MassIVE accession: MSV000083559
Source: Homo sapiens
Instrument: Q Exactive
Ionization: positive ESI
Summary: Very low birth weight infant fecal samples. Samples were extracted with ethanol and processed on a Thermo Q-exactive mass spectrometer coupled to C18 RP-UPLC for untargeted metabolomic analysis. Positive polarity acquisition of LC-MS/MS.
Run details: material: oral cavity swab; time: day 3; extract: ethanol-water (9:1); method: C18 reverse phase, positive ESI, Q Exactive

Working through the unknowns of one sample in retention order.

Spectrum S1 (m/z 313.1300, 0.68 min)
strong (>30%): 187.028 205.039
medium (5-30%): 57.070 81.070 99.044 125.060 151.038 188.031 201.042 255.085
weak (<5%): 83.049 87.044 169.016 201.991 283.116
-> Best ion formula, uncertain: C14H18N4NaO3+. This ion alone may not settle the call. (p = 0.61).
Fragment ions: 57.070 = C4H9+; 81.070 = C6H9+; 83.049 = C5H7O+; 87.044 = C4H7O2+; 99.044 = C5H7O2+; 125.060 = C7H9O2+ loss of C7H9N4NaO; 151.038 = C8H7O3+ loss of C6H11N4Na; 255.085 = C11H12N4NaO2+ loss of C3H6O; 283.116 = C13H16N4NaO2+ loss of CH2O

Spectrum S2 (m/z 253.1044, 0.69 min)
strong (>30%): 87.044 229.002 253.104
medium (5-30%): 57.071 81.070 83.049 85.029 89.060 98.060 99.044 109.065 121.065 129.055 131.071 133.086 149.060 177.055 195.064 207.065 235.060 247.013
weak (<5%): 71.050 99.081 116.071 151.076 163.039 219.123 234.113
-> Best ion formula, uncertain: C11H18NaO5+. This ion alone may not settle the call. (p = 0.88).
Fragment ions: 57.071 = C4H9+ loss of C7H9NaO5; 71.050 = C4H7O+ loss of C7H11NaO4; 81.070 = C6H9+ loss of C5H9NaO5; 83.049 = C5H7O+ loss of C6H11NaO4; 85.029 = C4H5O2+ loss of C7H13NaO3; 87.044 = C4H7O2+ loss of C7H11NaO3; 89.060 = C4H9O2+ loss of C7H9NaO3; 99.044 = C5H7O2+ loss of C6H11NaO3; 99.081 = C6H11O+ loss of C5H7NaO4; 109.065 = C7H9O+ loss of C4H9NaO4; 121.065 = C8H9O+ loss of C3H9NaO4; 129.055 = C6H9O3+ loss of C5H9NaO2; 131.071 = C6H11O3+ loss of C5H7NaO2; 133.086 = C6H13O3+ loss of C5H5NaO2; 149.060 = C9H9O2+ loss of C2H9NaO3; 151.076 = C9H11O2+ loss of C2H7NaO3; 253.104 = C11H18NaO5+ (precursor)

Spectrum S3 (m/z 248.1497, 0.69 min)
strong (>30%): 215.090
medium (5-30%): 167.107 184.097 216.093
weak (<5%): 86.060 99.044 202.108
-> C11H22NO5+; most likely C11H18O5 as [M+NH4]+. No structure assigned. Some main peaks are unassigned, so the spectrum may be mixed.

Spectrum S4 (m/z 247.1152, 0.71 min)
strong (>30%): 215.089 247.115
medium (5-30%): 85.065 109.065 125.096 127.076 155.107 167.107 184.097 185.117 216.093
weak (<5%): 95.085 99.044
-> Best ion formula, uncertain: C9H20NaO6+. This scan alone may not settle the call. (p = 0.77).
Fragment ions: 85.065 = C5H9O+ loss of C4H11NaO5; 95.085 = C7H11+ loss of C2H9NaO6; 99.044 = C5H7O2+ loss of C4H13NaO4; 109.065 = C7H9O+ loss of C2H11NaO5; 125.096 = C8H13O+ loss of CH7NaO5; 127.076 = C7H11O2+ loss of C2H9NaO4; 155.107 = C9H15O2+ loss of H5NaO4; 215.089 = C8H16NaO5+ loss of CH4O; 247.115 = C9H20NaO6+ (precursor)

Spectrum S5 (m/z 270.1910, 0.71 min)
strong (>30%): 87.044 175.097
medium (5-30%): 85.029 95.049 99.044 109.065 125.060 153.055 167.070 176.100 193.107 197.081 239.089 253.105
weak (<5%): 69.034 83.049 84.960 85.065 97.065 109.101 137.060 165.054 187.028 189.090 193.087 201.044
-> Best ion formula, uncertain: C11H28NO6+. (p = 0.65).
Fragment ions: 69.034 = C4H5O+; 83.049 = C5H7O+ loss of C6H21NO5; 85.029 = C4H5O2+ loss of C7H23NO4; 85.065 = C5H9O+ loss of C6H19NO5; 87.044 = C4H7O2+ loss of C7H21NO4; 95.049 = C6H7O+ loss of C5H21NO5; 97.065 = C6H9O+ loss of C5H19NO5; 99.044 = C5H7O2+ loss of C6H21NO4; 109.065 = C7H9O+ loss of C4H19NO5; 109.101 = C8H13+ loss of C3H15NO6; 125.060 = C7H9O2+ loss of C4H19NO4; 137.060 = C8H9O2+ loss of C3H19NO4; 175.097 = C8H15O4+ loss of C3H13NO2; 193.107 = C8H17O5+ loss of C3H11NO

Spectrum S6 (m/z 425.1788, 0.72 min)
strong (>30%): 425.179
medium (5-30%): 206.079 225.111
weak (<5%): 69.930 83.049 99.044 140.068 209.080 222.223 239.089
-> C19H30NaO9+; most likely C19H30O9 as [M+Na]+. No structure assigned. This ion alone may not settle the call. (p = 0.87).
Fragment ions: 83.049 = C5H7O+; 99.044 = C5H7O2+; 239.089 = C10H16NaO5+ loss of C9H14O4; 425.179 = C19H30NaO9+ (precursor)

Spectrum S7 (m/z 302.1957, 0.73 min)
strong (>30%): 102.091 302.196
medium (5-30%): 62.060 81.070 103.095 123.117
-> [M+H]+ of C15H27NO5; best candidate, uncertain: CC1(C)CC(OC(=O)CCC(=O)O)CC(C)(C)N1CCO. (p = 0.66).
Structure candidates for C15H27NO5 [M+H]+, most likely first: CC1(C)CC(OC(=O)CCC(=O)O)CC(C)(C)N1CCO 0.66; CC1(C)CC(O)CC(C)(C)N1CCOC(=O)CCC(=O)O 0.05; CCON1C(C)(C)CC(OC(=O)CCC(=O)O)CC1(C)C 0.04; CC(O)N1C(C)(C)CC(OC(=O)CCC(=O)O)CC1(C)C 0.03; not listed 0.22
Fragment ions: 62.060 = C2H8NO+; 81.070 = C6H9+; 102.091 = C5H12NO+; 123.117 = C9H15+ loss of C6H13NO5; 302.196 = C15H28NO5+ (precursor)

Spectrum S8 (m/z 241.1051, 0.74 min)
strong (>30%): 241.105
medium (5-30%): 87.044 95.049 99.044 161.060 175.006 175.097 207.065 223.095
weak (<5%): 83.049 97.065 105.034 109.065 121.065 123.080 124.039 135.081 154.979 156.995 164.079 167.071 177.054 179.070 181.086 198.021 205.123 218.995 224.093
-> Neutral losses: H2O to 223.095, C2H4O2 to 181.086. Low-mass fragments fit 87.044 C4H7O2+.

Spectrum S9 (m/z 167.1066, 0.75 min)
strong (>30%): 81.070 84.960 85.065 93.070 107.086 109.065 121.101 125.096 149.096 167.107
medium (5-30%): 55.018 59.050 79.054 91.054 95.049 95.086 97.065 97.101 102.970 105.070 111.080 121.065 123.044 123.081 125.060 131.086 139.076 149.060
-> C10H15O2+; most likely C10H14O2 as [M+H]+. No structure assigned. (p = 0.80).
Fragment ions: 55.018 = C3H3O+ loss of C7H12O; 59.050 = C3H7O+ loss of C7H8O; 79.054 = C6H7+ loss of C4H8O2; 81.070 = C6H9+ loss of C4H6O2; 85.065 = C5H9O+ loss of C5H6O; 91.054 = C7H7+ loss of C3H8O2; 93.070 = C7H9+ loss of C3H6O2; 95.049 = C6H7O+ loss of C4H8O; 95.086 = C7H11+ loss of C3H4O2; 97.065 = C6H9O+ loss of C4H6O; 97.101 = C7H13+ loss of C3H2O2; 105.070 = C8H9+ loss of C2H6O2; 107.086 = C8H11+ loss of C2H4O2; 109.065 = C7H9O+ loss of C3H6O; 111.080 = C7H11O+ loss of C3H4O; 121.065 = C8H9O+ loss of C2H6O; 121.101 = C9H13+ loss of CH2O2; 123.044 = C7H7O2+ loss of C3H8; 125.060 = C7H9O2+ loss of C3H6; 125.096 = C8H13O+ loss of C2H2O; 131.086 = C10H11+ loss of 2 H2O; 139.076 = C8H11O2+ loss of C2H4; 149.096 = C10H13O+ loss of H2O; 167.107 = C10H15O2+ (precursor)

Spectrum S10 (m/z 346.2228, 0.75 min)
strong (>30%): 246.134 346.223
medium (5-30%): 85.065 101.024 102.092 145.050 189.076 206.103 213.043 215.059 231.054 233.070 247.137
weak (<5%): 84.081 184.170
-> C17H32NO6+; most likely C17H31NO6 as [M+H]+. No structure assigned. (p = 0.88).
Structure candidates for C17H31NO6 [M+H]+, most likely first: CC1(C)CC(O)CC(C)(C)N1CCOC(=O)CCC(=O)OCCO (in silico) 0.15; COC(=O)CC(OCCN1C(C)(C)CC(O)CC1(C)C)C(=O)OC 0.12; COC(=O)CC(C(=O)OC)C(O)CN1C(C)(C)CC(O)CC1(C)C 0.04; not listed 0.69
Fragment ions: 84.081 = C5H10N+; 85.065 = C5H9O+; 101.024 = C4H5O3+; 102.092 = C5H12NO+; 145.050 = C6H9O4+; 184.170 = C11H22NO+ loss of C6H10O5; 189.076 = C8H13O5+ loss of C9H19NO; 206.103 = C8H16NO5+ loss of C9H16O; 246.134 = C11H20NO5+ loss of C6H12O; 346.223 = C17H32NO6+ (precursor)

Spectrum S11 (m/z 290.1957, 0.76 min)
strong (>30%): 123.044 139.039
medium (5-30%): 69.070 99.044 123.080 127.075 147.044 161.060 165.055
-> Best ion formula, uncertain: C14H28NO5+. This scan alone may not settle the call. (p = 0.79).
Fragment ions: 69.070 = C5H9+; 99.044 = C5H7O2+ loss of C9H21NO3; 123.044 = C7H7O2+ loss of C7H21NO3; 127.075 = C7H11O2+ loss of C7H17NO3; 139.039 = C7H7O3+ loss of C7H21NO2; 147.044 = C9H7O2+ loss of C5H21NO3

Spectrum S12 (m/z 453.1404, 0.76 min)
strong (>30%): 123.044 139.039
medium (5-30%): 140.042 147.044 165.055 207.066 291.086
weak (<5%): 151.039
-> [M+H]+ of C21H24O11; a weak lead is Catechin 7-O-glucopyranoside, OCC1OC(Oc2cc(O)c3c(c2)OC(c2ccc(O)c(O)c2)C(O)C3)C(O)C(O)C1O or something close to it. Class: Flavonoids. (p = 0.50).
Structure candidates for C21H24O11 [M+H]+, most likely first: Catechin 7-O-glucopyranoside, OCC1OC(Oc2cc(O)c3c(c2)OC(c2ccc(O)c(O)c2)C(O)C3)C(O)C(O)C1O 0.50; Catechin-5-O-glucoside, OCC1OC(Oc2cc(O)cc3c2CC(O)C(c2ccc(O)c(O)c2)O3)C(O)C(O)C1O 0.17; Catechin 4'-O-glucopyranoside, OCC1OC(Oc2ccc(C3Oc4cc(O)cc(O)c4CC3O)cc2O)C(O)C(O)C1O 0.07; Catechin 3'-glucoside, OCC1OC(Oc2cc(C3Oc4cc(O)cc(O)c4CC3O)ccc2O)C(O)C(O)C1O 0.05; not listed 0.21
Fragment ions: 123.044 = C7H7O2+; 139.039 = C7H7O3+; 147.044 = C9H7O2+; 151.039 = C8H7O3+; 165.055 = C9H9O3+; 207.066 = C11H11O4+; 291.086 = C15H15O6+ loss of C6H10O5

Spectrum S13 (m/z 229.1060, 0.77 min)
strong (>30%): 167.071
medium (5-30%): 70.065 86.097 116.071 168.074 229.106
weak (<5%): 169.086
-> Low-mass fragments fit 86.097 C5H12N+, 70.065 C4H8N+.

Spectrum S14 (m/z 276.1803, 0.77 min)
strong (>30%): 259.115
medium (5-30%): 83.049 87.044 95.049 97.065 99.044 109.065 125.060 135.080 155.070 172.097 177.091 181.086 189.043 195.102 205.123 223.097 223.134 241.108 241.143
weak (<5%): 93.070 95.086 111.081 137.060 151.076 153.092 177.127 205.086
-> Ion formula C13H26NO5+; adduct and structure open. This ion alone may not settle the call. Some main peaks are unassigned, so the spectrum may be mixed.

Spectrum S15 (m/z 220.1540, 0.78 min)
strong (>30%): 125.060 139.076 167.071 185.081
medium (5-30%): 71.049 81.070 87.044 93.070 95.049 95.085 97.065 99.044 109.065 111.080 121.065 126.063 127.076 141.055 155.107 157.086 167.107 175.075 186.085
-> C10H22NO4+; most likely C10H18O4 as [M+NH4]+. No structure assigned. This scan alone may not settle the call. (p = 0.86).
Fragment ions: 71.049 = C4H7O+ loss of C6H15NO3; 81.070 = C6H9+ loss of C4H13NO4; 87.044 = C4H7O2+ loss of C6H15NO2; 93.070 = C7H9+ loss of C3H13NO4; 95.049 = C6H7O+ loss of C4H15NO3; 95.085 = C7H11+ loss of C3H11NO4; 97.065 = C6H9O+ loss of C4H13NO3; 99.044 = C5H7O2+ loss of C5H15NO2; 109.065 = C7H9O+ loss of C3H13NO3; 111.080 = C7H11O+ loss of C3H11NO3; 121.065 = C8H9O+ loss of C2H13NO3; 125.060 = C7H9O2+ loss of C3H13NO2; 127.076 = C7H11O2+ loss of C3H11NO2; 139.076 = C8H11O2+ loss of C2H11NO2; 155.107 = C9H15O2+ loss of CH7NO2; 157.086 = C8H13O3+ loss of C2H9NO; 167.107 = C10H15O2+ loss of 2 H2O + NH3

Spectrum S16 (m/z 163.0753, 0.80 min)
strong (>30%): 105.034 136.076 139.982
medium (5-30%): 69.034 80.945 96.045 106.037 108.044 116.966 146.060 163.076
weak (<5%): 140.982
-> Ion formula C10H11O2+; adduct and structure open. May be an in-source fragment. Some main peaks are unassigned, so the spectrum may be mixed.

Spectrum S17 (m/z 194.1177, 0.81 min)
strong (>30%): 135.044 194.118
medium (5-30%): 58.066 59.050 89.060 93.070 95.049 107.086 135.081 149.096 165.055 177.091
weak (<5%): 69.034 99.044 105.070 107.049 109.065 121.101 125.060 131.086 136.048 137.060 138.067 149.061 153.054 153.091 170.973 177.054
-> C11H16NO2+; most likely C11H15NO2 as [M+H]+. No structure assigned. (p = 0.72).
Fragment ions: 58.066 = C3H8N+ loss of C8H8O2; 59.050 = C3H7O+ loss of C8H9NO; 69.034 = C4H5O+ loss of C7H11NO; 93.070 = C7H9+ loss of C4H7NO2; 95.049 = C6H7O+ loss of C5H9NO; 99.044 = C5H7O2+ loss of C6H9N; 105.070 = C8H9+ loss of C3H7NO2; 107.049 = C7H7O+ loss of C4H9NO; 107.086 = C8H11+ loss of C3H5NO2; 109.065 = C7H9O+ loss of C4H7NO; 121.101 = C9H13+ loss of C2H3NO2; 125.060 = C7H9O2+ loss of C4H7N; 131.086 = C10H11+ loss of CH5NO2; 135.044 = C8H7O2+ loss of C3H9N; 135.081 = C9H11O+ loss of C2H5NO; 137.060 = C8H9O2+ loss of C3H7N; 149.061 = C9H9O2+ loss of C2H7N; 149.096 = C10H13O+ loss of CH3NO; 153.091 = C9H13O2+ loss of C2H3N; 177.091 = C11H13O2+ loss of NH3; 194.118 = C11H16NO2+ (precursor)

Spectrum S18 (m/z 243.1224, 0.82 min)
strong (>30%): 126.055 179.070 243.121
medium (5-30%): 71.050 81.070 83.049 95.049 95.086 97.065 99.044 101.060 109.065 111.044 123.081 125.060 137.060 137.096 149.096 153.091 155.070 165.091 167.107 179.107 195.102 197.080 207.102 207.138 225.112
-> Best ion formula, uncertain: C12H19O5+. (p = 0.79).
Fragment ions: 71.050 = C4H7O+ loss of C8H12O4; 81.070 = C6H9+ loss of C6H10O5; 83.049 = C5H7O+ loss of C7H12O4; 95.049 = C6H7O+ loss of C6H12O4; 95.086 = C7H11+ loss of C5H8O5; 97.065 = C6H9O+ loss of C6H10O4; 99.044 = C5H7O2+ loss of C7H12O3; 101.060 = C5H9O2+ loss of C7H10O3; 109.065 = C7H9O+ loss of C5H10O4; 111.044 = C6H7O2+ loss of C6H12O3; 125.060 = C7H9O2+ loss of C5H10O3; 137.060 = C8H9O2+ loss of C4H10O3; 137.096 = C9H13O+ loss of C3H6O4; 149.096 = C10H13O+ loss of C2H6O4; 153.091 = C9H13O2+ loss of C3H6O3; 155.070 = C8H11O3+ loss of C4H8O2; 165.091 = C10H13O2+ loss of C2H6O3; 167.107 = C10H15O2+ loss of C2H4O3; 179.070 = C10H11O3+ loss of C2H8O2; 179.107 = C11H15O2+ loss of CH2O2 + H2O; 195.102 = C11H15O3+ loss of CH4O2; 197.080 = C10H13O4+ loss of C2H6O; 207.102 = C12H15O3+ loss of 2 H2O; 225.112 = C12H17O4+ loss of H2O; 243.121 = C12H19O5+ (precursor)

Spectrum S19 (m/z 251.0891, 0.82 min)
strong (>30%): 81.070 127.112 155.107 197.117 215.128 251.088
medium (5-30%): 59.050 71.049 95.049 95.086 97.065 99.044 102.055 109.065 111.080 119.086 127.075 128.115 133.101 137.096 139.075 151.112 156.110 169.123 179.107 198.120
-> Best ion formula, uncertain: C11H16NaO5+. (p = 0.61).
Fragment ions: 59.050 = C3H7O+ loss of C8H9NaO4; 71.049 = C4H7O+ loss of C7H9NaO4; 81.070 = C6H9+ loss of C5H7NaO5; 95.049 = C6H7O+ loss of C5H9NaO4; 95.086 = C7H11+ loss of C4H5NaO5; 97.065 = C6H9O+ loss of C5H7NaO4; 99.044 = C5H7O2+ loss of C6H9NaO3; 109.065 = C7H9O+ loss of C4H7NaO4; 111.080 = C7H11O+ loss of C4H5NaO4; 119.086 = C9H11+ loss of C2H5NaO5; 127.075 = C7H11O2+ loss of C4H5NaO3; 127.112 = C8H15O+ loss of C3HNaO4; 133.101 = C10H13+ loss of CH3NaO5; 137.096 = C9H13O+ loss of C2H3NaO4; 139.075 = C8H11O2+ loss of C3H5NaO3; 155.107 = C9H15O2+ loss of C2HNaO3; 251.088 = C11H16NaO5+ (precursor)
